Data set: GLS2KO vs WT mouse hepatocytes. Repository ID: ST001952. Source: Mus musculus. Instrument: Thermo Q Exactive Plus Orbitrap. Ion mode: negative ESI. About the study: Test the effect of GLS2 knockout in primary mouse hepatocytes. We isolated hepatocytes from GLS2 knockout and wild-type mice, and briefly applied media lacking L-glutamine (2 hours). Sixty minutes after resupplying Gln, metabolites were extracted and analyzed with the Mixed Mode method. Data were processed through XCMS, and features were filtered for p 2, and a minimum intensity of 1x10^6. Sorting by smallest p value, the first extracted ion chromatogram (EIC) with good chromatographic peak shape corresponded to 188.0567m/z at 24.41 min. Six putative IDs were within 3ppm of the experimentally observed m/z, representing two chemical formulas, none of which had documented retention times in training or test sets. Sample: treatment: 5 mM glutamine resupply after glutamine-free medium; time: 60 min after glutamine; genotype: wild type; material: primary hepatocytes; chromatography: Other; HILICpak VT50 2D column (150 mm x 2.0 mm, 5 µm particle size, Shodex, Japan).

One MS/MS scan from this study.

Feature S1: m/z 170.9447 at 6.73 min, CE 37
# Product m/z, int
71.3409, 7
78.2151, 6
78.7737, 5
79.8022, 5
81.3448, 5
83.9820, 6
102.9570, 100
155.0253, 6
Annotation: Likely salt cluster ion: C2H2O4ClNa2-. A better scan would help confirm this.
